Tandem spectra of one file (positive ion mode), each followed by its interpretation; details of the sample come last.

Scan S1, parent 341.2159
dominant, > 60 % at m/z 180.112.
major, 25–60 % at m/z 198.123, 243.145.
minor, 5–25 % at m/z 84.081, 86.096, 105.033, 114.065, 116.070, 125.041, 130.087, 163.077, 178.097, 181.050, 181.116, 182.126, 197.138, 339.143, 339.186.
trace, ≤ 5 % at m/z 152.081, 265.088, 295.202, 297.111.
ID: Low-mass fragments fit 116.070 C5H10NO2+, 86.096 C5H12N+, 84.081 C5H10N+. Retention time: 2.8 min.

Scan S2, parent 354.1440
dominant, > 60 % at m/z 130.064 [C9H8N+], 150.055 [C8H8NO2+], 152.070 [C8H10NO2+], 209.165.
major, 25–60 % at m/z 134.059 [C8H8NO+], 163.087 [C9H11N2O+], 225.086 [C10H13N2O4+], 249.101 [C16H13N2O+], 263.117 [C17H15N2O+ (loss of C2H5NO3)], 267.113 [C16H15N2O2+ (loss of C3H5NO2)], 281.128 [C17H17N2O2+ (loss of C2H3NO2)].
minor, 5–25 % at m/z 122.060 [C7H8NO+], 136.075 [C8H10NO+], 159.091 [C10H11N2+], 181.050 [C9H9O4+], 181.098 [C9H13N2O2+], 197.126, 207.076 [C10H11N2O3+], 275.117 [C18H15N2O+ (loss of CH5NO3)], 279.112 [C17H15N2O2+ (loss of C2H5NO2)], 280.117, 293.128 [C18H17N2O2+ (loss of CH3NO2)].
ID: Likely formula C19H19N3O4 ([M+H]+, ion C19H20N3O4+). Retention time: 2.8 min.
Possible structures for C19H19N3O4 [M+H]+ (probability): Cc1ncc(CO)c(C2NC(C(=O)O)Cc3c2[nH]c2ccccc32)c1O (0.46); Cc1ncc(CO)c(C=NC(Cc2c[nH]c3ccccc23)C(=O)O)c1O (0.09); O=C(O)C1=CC(=CC=NC(Cc2c[nH]c3ccccc23)C(=O)O)CCN1 (0.03); not listed (0.42)

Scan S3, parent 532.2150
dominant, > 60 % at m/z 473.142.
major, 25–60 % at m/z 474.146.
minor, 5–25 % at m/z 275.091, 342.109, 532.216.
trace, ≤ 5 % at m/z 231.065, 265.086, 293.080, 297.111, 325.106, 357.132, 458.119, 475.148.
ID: Precursor loses C3H9N to 473.142. Candidate ion formulas, none certain: C34H30NO5+ 0.10. Retention time: 2.9 min.

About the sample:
Source: Homo sapiens
Instrument: impact
Study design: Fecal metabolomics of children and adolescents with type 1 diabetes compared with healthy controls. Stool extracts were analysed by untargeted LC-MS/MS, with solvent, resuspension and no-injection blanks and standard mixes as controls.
Sample: method: C18 reverse phase, positive ESI, Bruker Maxis Impact; extract: methanol-water (1:1); material: feces; clinical group: type 1 diabetes
Project: SEED Grants - - Fecal
MassIVE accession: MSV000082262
